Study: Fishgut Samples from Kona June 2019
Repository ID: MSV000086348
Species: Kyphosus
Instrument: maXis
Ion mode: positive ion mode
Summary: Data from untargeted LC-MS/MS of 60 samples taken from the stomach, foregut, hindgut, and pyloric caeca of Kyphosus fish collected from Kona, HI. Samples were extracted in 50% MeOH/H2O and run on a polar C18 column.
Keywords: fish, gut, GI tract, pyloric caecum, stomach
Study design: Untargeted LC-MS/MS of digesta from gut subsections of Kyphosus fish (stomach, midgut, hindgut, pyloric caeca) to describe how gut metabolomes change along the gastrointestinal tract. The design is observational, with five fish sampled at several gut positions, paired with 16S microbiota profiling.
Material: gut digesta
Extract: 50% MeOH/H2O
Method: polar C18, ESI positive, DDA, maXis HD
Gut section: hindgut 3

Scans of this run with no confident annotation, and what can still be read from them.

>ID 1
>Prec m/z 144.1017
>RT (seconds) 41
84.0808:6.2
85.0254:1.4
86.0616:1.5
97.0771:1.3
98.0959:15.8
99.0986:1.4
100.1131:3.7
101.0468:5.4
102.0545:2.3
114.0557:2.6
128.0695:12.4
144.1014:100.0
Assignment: Precursor loses C3H6 to 102.0545, CH2O2 to 98.0959, C2H4O2 to 84.0808. The ion is C7H14NO2+. A better scan would help confirm this.

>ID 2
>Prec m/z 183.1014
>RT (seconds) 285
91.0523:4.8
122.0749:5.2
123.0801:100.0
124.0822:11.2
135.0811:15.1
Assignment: Precursor loses C2H4O2 to 123.0801. Main product ions: 135.0811 C9H11O+, 123.0801 C8H11O+. Likely formula C10H14O3 ([M+H]+, ion C10H15O3+).

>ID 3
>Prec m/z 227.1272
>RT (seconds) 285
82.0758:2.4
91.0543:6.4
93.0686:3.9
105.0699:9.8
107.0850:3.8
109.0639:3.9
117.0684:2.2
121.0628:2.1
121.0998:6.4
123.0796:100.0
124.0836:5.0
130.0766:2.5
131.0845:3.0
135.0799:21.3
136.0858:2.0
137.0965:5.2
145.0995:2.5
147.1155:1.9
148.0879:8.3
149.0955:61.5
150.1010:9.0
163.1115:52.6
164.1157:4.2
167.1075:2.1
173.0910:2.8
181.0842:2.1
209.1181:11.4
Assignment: Precursor loses CH2O2 + H2O to 163.1115. Likely formula C12H18O4 ([M+H]+, ion C12H19O4+).
Chance of each structure for C12H18O4 [M+H]+: 12-hydroxyjasmonic acid, O=C(O)CC1CCC(=O)C1CC=CCCO, p=0.10; Cc1c(CCC(=O)O)oc(CC(C)O)c1C (in silico), p=0.03; something else, p=0.87

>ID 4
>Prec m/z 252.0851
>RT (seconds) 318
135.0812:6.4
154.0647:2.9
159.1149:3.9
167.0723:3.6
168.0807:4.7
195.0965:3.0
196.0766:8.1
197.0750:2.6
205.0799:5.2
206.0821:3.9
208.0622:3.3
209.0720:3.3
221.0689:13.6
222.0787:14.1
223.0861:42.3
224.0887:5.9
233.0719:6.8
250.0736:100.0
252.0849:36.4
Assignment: Ion formula probably C15H11N2O2+. What was isolated is the M+1 isotope of that ion.

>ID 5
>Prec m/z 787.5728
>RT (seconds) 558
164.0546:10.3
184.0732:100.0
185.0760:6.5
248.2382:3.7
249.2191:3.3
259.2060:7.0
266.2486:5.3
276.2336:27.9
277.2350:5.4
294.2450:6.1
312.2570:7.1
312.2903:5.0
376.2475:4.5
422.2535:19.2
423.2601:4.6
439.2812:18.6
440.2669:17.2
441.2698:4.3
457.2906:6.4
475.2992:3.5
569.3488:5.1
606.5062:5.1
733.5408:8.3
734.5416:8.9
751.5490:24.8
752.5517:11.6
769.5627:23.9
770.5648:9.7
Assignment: Precursor loses H2O to 769.5627, 2 H2O to 751.5490. No formula scored well. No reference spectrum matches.

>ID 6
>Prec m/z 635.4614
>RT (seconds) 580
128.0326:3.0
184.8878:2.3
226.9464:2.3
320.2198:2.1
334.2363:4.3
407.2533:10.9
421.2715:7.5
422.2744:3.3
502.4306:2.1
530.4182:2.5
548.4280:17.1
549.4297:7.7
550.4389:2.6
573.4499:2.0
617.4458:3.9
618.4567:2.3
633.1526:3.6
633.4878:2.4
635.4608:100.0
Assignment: Main product ions: 548.4280 C31H59NNaO5+, 320.2198 C17H31NNaO3+, 128.0326 C3H7NNaO3+. Likely formula C34H64N2O7 ([M+Na]+, ion C34H64N2NaO7+).
